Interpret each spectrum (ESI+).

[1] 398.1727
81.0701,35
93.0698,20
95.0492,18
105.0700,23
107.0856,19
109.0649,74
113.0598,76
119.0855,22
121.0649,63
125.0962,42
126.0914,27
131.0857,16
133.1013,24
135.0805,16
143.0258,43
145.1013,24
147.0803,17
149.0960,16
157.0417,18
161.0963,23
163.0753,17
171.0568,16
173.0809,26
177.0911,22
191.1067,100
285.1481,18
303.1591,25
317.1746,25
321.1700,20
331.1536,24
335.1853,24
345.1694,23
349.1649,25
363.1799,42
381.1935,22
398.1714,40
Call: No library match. Candidate ion formulas, none certain: C19H29NO6P+ (95% of fragment height). Fragments with one fitting formula: 173.0809 C8H13O4+, 149.0960 C10H13O+, 147.0803 C10H11O+, 131.0857 C10H11+, 126.0914 C7H12NO+, 125.0962 C8H13O+, 121.0649 C8H9O+, 119.0855 C9H11+, 113.0598 C6H9O2+, 109.0649 C7H9O+, 107.0856 C8H11+, 105.0700 C8H9+, 95.0492 C6H7O+, 93.0698 C7H9+, 81.0701 C6H9+. It comes off at 466 s.

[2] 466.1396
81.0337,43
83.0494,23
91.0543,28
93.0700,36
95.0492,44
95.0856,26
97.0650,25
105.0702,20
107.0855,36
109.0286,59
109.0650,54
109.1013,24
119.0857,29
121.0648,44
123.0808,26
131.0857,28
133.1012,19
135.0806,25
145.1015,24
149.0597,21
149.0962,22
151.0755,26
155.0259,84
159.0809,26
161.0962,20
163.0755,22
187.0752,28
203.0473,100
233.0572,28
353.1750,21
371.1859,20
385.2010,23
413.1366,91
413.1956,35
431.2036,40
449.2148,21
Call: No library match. No confident formula. Fragments with one fitting formula: 151.0755 C9H11O2+, 149.0962 C10H13O+, 131.0857 C10H11+, 123.0808 C8H11O+, 121.0648 C8H9O+, 119.0857 C9H11+, 109.1013 C8H13+, 109.0650 C7H9O+, 109.0286 C6H5O2+, 107.0855 C8H11+, 105.0702 C8H9+, 97.0650 C6H9O+, 95.0856 C7H11+, 95.0492 C6H7O+, 93.0700 C7H9+, 91.0543 C7H7+, 83.0494 C5H7O+, 81.0337 C5H5O+. Possible markers: 91.0543 (benzyl or tropylium). It comes off at 457 s.

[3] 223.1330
81.0701,12 [C6H9+]
83.0493,11 [C5H7O+]
83.0857,35 [C6H11+]
85.0286,13 [C4H5O2+]
93.0700,19 [C7H9+]
95.0856,22 [C7H11+]
97.0285,38 [C5H5O2+]
99.0442,13 [C5H7O2+]
105.0700,14 [C8H9+]
107.0856,100 [C8H11+]
109.0650,11 [C7H9O+]
109.1013,74 [C8H13+]
119.0856,22 [C9H11+]
121.1012,28
123.0805,17 [C8H11O+]
125.0962,61 [C8H13O+]
131.0854,9 [C10H11+]
135.0805,10
135.1168,24 [C10H15+]
137.0961,12 [C9H13O+]
139.1117,13 [C9H15O+]
145.1013,30
147.0806,14 [C10H11O+]
149.0235,80
149.0597,17 [C9H9O2+]
149.0962,15 [C10H13O+]
153.1274,11 [C10H17O+]
159.1171,27
163.0754,12 [C10H11O2+]
163.1119,52 [C11H15O+]
165.0912,24 [C10H13O2+]
177.1276,18 [C12H17O+]
181.1225,64 [C11H17O2+]
191.1069,20 [C12H15O2+]
205.1226,35 [C13H17O2+]
223.1329,60 [C13H19O3+ precursor]
Call: Ion C13H19O3+, likely [M+H]+ of C13H18O3; structure open. Estimated probability 0.82. It comes off at 470 s.

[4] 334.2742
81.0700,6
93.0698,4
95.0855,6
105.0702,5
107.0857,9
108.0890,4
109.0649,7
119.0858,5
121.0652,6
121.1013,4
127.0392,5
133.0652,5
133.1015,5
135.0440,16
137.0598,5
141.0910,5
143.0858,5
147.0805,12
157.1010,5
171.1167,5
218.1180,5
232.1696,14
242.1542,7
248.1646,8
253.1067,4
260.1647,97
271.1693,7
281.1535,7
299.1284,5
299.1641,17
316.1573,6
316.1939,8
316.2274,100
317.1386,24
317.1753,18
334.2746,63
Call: Tentative composition C21H36NO2+. This spectrum alone may not be enough to confirm it. Some main peaks are unassigned, so the spectrum may be mixed. It comes off at 462 s.

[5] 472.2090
93.0701,8 [C7H9+]
95.0493,20 [C6H7O+]
101.0600,9 [C5H9O2+]
107.0493,60 [C7H7O+]
109.0649,9 [C7H9O+]
125.0601,9 [C7H9O2+]
127.0755,11 [C7H11O2+]
129.0548,7 [C6H9O3+]
137.0598,7 [C8H9O2+]
145.0650,7 [C10H9O+]
147.0804,8 [C10H11O+]
155.0706,18 [C8H11O3+]
161.0964,9 [C11H13O+]
165.0913,6 [C10H13O2+]
171.0806,90 [C12H11O+]
173.0961,29 [C12H13O+]
179.0860,8 [C14H11+]
187.1121,14 [C13H15O+]
193.1015,17 [C15H13+]
197.0963,90 [C14H13O+]
211.1120,70 [C15H15O+]
215.1072,13 [C14H15O2+]
219.0949,6
221.0966,32 [C16H13O+]
235.1133,8
237.1284,10 [C17H17O+]
241.0629,18 [C12H14ClO3+]
247.0889,100 [C15H16ClO+]
257.0736,10 [C16H14ClO+]
265.0992,19 [C15H18ClO2+]
313.1199,9 [C16H22ClO4+]
329.1537,7
347.1640,16 [C20H26ClNO2+•]
365.1752,17 [C20H28ClNO3+•]
401.1516,11 [C23H26ClO4+]
419.1614,19 [C23H28ClO5+]
Call: Tentative composition C23H35ClNO7+. Estimated probability 0.65. It comes off at 452 s.

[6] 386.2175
93.0700,5 [C7H9+]
95.0492,5 [C6H7O+]
95.0856,6 [C7H11+]
103.0392,5 [C4H7O3+]
107.0856,7 [C8H11+]
109.0650,6 [C7H9O+]
109.1013,5 [C8H13+]
119.0854,7 [C9H11+]
121.1012,5
123.0805,5 [C8H11O+]
133.1014,6
135.0804,5
138.1278,10 [C9H16N+]
145.1013,5
147.1170,5 [C11H15+]
161.0964,6 [C11H13O+]
164.1070,8 [C10H14NO+]
171.1168,5 [C13H15+]
175.1119,5 [C12H15O+]
206.1541,60 [C13H20NO+]
208.1698,7 [C13H22NO+]
224.1647,100 [C13H22NO2+]
231.1380,5
245.1535,5 [C16H21O2+]
259.1335,5 [C16H19O3+]
273.1485,6 [C17H21O3+]
291.1592,7 [C17H23O4+]
294.1702,11 [C16H24NO4+]
301.1438,5 [C18H21O4+]
305.1745,7 [C18H25O4+]
319.1540,9 [C18H23O5+]
323.1858,6 [C18H27O5+]
333.1696,6 [C19H25O5+]
337.1650,10 [C18H25O6+]
351.1802,10 [C19H27O6+]
368.2591,15
Call: Ion C19H32NO7+, likely [M+H]+ of C19H31NO7; structure open. Estimated probability 0.86. It comes off at 459 s.

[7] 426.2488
83.0494,39 [C5H7O+]
93.0700,40 [C7H9+]
95.0493,53 [C6H7O+]
95.0857,51 [C7H11+]
105.0699,46 [C8H9+]
107.0857,50 [C8H11+]
109.0649,52 [C7H9O+]
109.1012,41 [C8H13+]
119.0856,64 [C9H11+]
123.0807,44 [C8H11O+]
133.1013,59
135.0805,43
145.1015,50
149.0963,45 [C10H13O+]
157.1015,42 [C12H13+]
163.0756,39 [C10H11O2+]
171.1168,38 [C13H15+]
177.0915,40 [C11H13O2+]
285.1487,45
299.1643,42 [C19H23O3+]
313.1437,51 [C19H21O4+]
313.1799,50 [C20H25O3+]
331.1541,65 [C19H23O5+]
331.1907,49 [C20H27O4+]
345.1693,60 [C20H25O5+]
345.2067,45 [C21H29O4+]
359.1487,58
359.1855,47 [C21H27O5+]
363.1802,47 [C20H27O6+]
373.1625,42
373.2038,77
377.1571,66
377.2024,48
391.1742,100
391.2135,72
409.1813,62
Call: Ion C22H36NO7+, likely [M+NH4]+ of C22H32O7; structure open. Estimated probability 0.94. It comes off at 461 s.

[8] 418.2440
81.0702,2
83.0493,1
93.0700,2
95.0494,1
95.0857,1
103.0390,5 [C4H7O3+]
105.0699,2
107.0857,2
109.0649,2
119.0857,2
121.1012,1
123.0806,1
126.0913,1
133.1012,2
135.0805,1
143.0857,1
145.1012,2
149.0961,1
150.0910,1
161.0965,1
164.1071,5 [C10H14NO+]
171.1169,1
178.1225,2
195.1380,5 [C12H19O2+]
199.1122,1
206.1542,45 [C13H20NO+]
213.1284,1
224.1648,100 [C13H22NO2+]
238.1804,13 [C14H24NO2+]
256.1907,2
262.1434,1
294.1702,10
326.1964,5 [C17H28NO5+]
344.1443,2
383.1854,1
401.1978,2
Call: Tentative composition C20H36NO8+. Estimated probability 0.74. It comes off at 464 s.

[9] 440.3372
81.0701,38 [C6H9+]
83.0495,35 [C5H7O+]
93.0701,45 [C7H9+]
95.0492,49 [C6H7O+]
95.0856,43 [C7H11+]
105.0700,33 [C8H9+]
107.0857,54 [C8H11+]
109.0650,52 [C7H9O+]
109.1015,41 [C8H13+]
119.0857,53 [C9H11+]
121.0649,42 [C8H9O+]
121.1017,37
123.0808,39 [C8H11O+]
133.1014,49
135.0804,35
145.1014,45
147.1166,35 [C11H15+]
149.0964,49 [C10H13O+]
161.0966,36 [C11H13O+]
171.1167,34 [C13H15+]
177.0912,34 [C11H13O2+]
179.1072,33 [C11H15O2+]
238.1811,38 [C14H24NO2+]
299.1642,36
327.1594,53
345.1698,67
355.1535,34
359.1856,41
363.1818,33
373.1638,46
377.1964,50
387.1748,49
387.2240,44
391.1758,69
405.1890,100
440.3368,71 [C25H46NO5+ precursor]
Call: Tentative composition C25H46NO5+. This spectrum alone may not be enough to confirm it. Estimated probability 0.76. It comes off at 464 s.

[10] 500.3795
81.0701,4 [C6H9+]
85.0284,4 [C4H5O2+]
93.0701,6 [C7H9+]
95.0491,5 [C6H7O+]
95.0856,4 [C7H11+]
97.0649,5 [C6H9O+]
99.0806,4 [C6H11O+]
105.0699,4
107.0855,6 [C8H11+]
109.0648,6 [C7H9O+]
109.1014,5 [C8H13+]
115.0755,14 [C6H11O2+]
117.0911,100 [C6H13O2+]
119.0859,4 [C9H11+]
121.0647,5 [C8H9O+]
121.1013,4
123.0805,5 [C8H11O+]
125.0597,4
135.0805,6
137.0963,4
145.1011,4
147.0806,4 [C10H11O+]
149.0959,5 [C10H13O+]
151.0755,6 [C9H11O2+]
161.0961,4 [C11H13O+]
163.0755,4 [C10H11O2+]
165.0914,4 [C10H13O2+]
167.0704,4
173.0966,4
175.1330,41 [C9H19O3+]
177.0912,4
189.0914,4
205.1226,4
233.1748,17 [C12H25O4+]
309.2270,4 [C15H33O6+]
483.3513,8
Call: Likely PPG (8), CC(O)COC(C)COC(C)COC(C)COC(C)COC(C)COC(C)COC(C)CO (C24H50O9, [M+NH4]+). Class: Organooxygen compounds. Estimated probability 0.70. It comes off at 457 s.
Possible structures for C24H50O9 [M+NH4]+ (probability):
- PPG (8), CC(O)COC(C)COC(C)COC(C)COC(C)COC(C)COC(C)COC(C)CO: 70%
- OCCCOCCCOCCCOCCCOCCCOCCCOCCCOCCCO: 5%
- CC(O)COC(C)COC(C)COC(C)COCC(C)OCC(C)OCC(C)OCC(C)O: 4%
- none of these: 21%

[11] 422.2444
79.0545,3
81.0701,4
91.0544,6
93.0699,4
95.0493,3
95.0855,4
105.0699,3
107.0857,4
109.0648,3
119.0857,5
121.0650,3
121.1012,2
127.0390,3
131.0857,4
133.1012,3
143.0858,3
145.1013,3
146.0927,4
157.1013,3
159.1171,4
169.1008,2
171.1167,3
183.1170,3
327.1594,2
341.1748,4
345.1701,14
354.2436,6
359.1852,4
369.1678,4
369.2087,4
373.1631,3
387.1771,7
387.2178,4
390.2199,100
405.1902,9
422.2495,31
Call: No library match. No confident formula. Fragments with one fitting formula: 119.0857 C9H11+, 91.0544 C7H7+. It comes off at 461 s.

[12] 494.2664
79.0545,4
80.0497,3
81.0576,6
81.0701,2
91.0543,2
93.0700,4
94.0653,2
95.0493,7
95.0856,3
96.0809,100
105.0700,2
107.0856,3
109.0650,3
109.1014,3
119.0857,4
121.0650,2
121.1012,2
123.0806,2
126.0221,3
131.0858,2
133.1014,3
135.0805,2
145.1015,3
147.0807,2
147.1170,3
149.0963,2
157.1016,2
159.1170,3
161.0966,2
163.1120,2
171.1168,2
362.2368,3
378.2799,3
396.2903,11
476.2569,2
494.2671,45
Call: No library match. Candidate ion formulas, none certain: C26H41NO6P+ (92% of fragment height). The first would be C26H40NO6P as [M+H]+. Assuming C26H41NO6P+: assigned ions: 396.2903 C26H38NO2+, 96.0809 C6H10N+, 95.0493 C6H7O+. Mass differences fit H3PO4 to 396.2903. It comes off at 452 s.

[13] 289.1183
93.0700,3 [C7H9+]
107.0856,3 [C8H11+]
109.0650,4 [C7H9O+]
116.0707,11 [C5H10NO2+]
119.0855,4 [C9H11+]
133.1011,3
135.0805,3
143.0853,3 [C11H11+]
145.1014,4
149.0962,4 [C10H13O+]
151.0754,3 [C9H11O2+]
157.1013,3 [C12H13+]
159.1172,3
161.0962,3 [C11H13O+]
169.1014,3 [C13H13+]
171.1167,3 [C13H15+]
173.0963,3 [C12H13O+]
175.1242,3
185.1328,4 [C14H17+]
187.1113,3 [C13H15O+]
188.0945,3 [C11H12N2O+•]
203.1191,4
211.1132,3
213.1277,5
229.1225,5
229.1588,6
231.1381,5
240.1314,10
243.1129,18 [C14H15N2O2+]
243.1382,4
253.1586,3
261.1241,7 [C14H17N2O3+]
271.1082,29 [C15H15N2O3+]
271.1343,3
271.1689,10
289.1183,100 [C15H17N2O4+ precursor]
Call: Ion C15H17N2O4+, likely [M+H]+ of C15H16N2O4; structure open. A better scan would help confirm this. Estimated probability 0.90. It comes off at 449 s.

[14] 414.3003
93.0701,14 [C7H9+]
95.0493,14 [C6H7O+]
95.0856,12 [C7H11+]
96.0808,79 [C6H10N+]
97.0649,14 [C6H9O+]
107.0856,14 [C8H11+]
109.0649,13 [C7H9O+]
109.1014,12 [C8H13+]
119.0857,12 [C9H11+]
121.1014,14
125.0598,14 [C7H9O2+]
133.1012,14
135.0803,11
149.0964,11 [C10H13O+]
157.1011,15 [C12H13+]
163.1119,22 [C11H15O+]
173.1327,12 [C13H17+]
179.1068,21 [C11H15O2+]
181.1224,53 [C11H17O2+]
217.1225,12 [C14H17O2+]
283.1698,14 [C19H23O2+]
287.1645,12 [C18H23O3+]
301.1438,13
301.1807,13 [C19H25O3+]
311.1646,13
319.1543,14
329.1756,23
333.1706,16
347.1489,15
347.1866,24
361.2029,13
365.1600,23
379.1744,23
379.2134,13
396.2908,15 [C26H38NO2+]
414.3013,100 [C26H40NO3+ precursor]
Call: Tentative composition C26H40NO3+. Estimated probability 0.84. It comes off at 452 s.

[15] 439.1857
79.0544,13 [C6H7+]
81.0702,18 [C6H9+]
93.0700,18 [C7H9+]
95.0493,20 [C6H7O+]
95.0856,23 [C7H11+]
105.0697,18 [C8H9+]
107.0855,20 [C8H11+]
109.0648,22 [C7H9O+]
109.1015,19 [C8H13+]
111.0805,13 [C7H11O+]
119.0858,21 [C9H11+]
121.0650,14 [C8H9O+]
121.1013,18
123.0807,16 [C8H11O+]
133.1018,20
135.0805,21
137.0962,14 [C9H13O+]
139.0753,13 [C8H11O2+]
145.1012,15
147.0806,15 [C10H11O+]
149.0968,16 [C10H13O+]
150.0915,100 [C9H12NO+]
151.0757,13 [C9H11O2+]
157.1013,17 [C12H13+]
159.1171,16
161.0966,22 [C11H13O+]
163.1121,14 [C11H15O+]
171.1171,13 [C13H15+]
173.0965,15 [C12H13O+]
185.0963,16 [C13H13O+]
187.1115,14 [C13H15O+]
284.0919,15 [C16H14NO4+]
302.1032,21 [C16H16NO5+]
404.1766,16
404.2216,21
422.1785,16
Call: Tentative composition C24H27N2O6+. A better scan would help confirm this. Estimated probability 0.74. It comes off at 453 s.

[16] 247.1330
81.0703,17 [C6H9+]
83.0494,17 [C5H7O+]
93.0699,16 [C7H9+]
95.0856,15 [C7H11+]
105.0701,28 [C8H9+]
107.0856,21 [C8H11+]
109.0650,29 [C7H9O+]
119.0858,20 [C9H11+]
124.0872,74
131.0858,24 [C10H11+]
133.1015,18
135.0804,18
137.0598,16 [C8H9O2+]
137.0963,21 [C9H13O+]
143.0859,16 [C11H11+]
145.1014,32
147.1170,13 [C11H15+]
159.0809,18 [C11H11O+]
159.1170,33
163.0388,15 [C9H7O3+]
163.0758,19 [C10H11O2+]
173.0960,22 [C12H13O+]
173.1327,21 [C13H17+]
187.0758,26 [C12H11O2+]
187.1121,46 [C13H15O+]
187.1482,30
201.1276,36 [C14H17O+]
205.1229,16 [C13H17O2+]
205.1587,20
215.0707,14
215.1076,13 [C14H15O2+]
216.1318,21
219.1383,14 [C14H19O2+]
229.1228,40 [C15H17O2+]
229.1588,25
247.1333,100 [C15H19O3+ precursor]
Call: Ion formula C15H19O3+; adduct and structure open. Estimated probability 1.00. It comes off at 468 s.

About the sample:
Source given for the study: Ocean Environmental Samples
Mass spectrometer: Q Exactive
Method: Q Exactive LC-MS
Project: 220420 PlumesBlooms EnvMetabOrbi
Keywords: Ocean
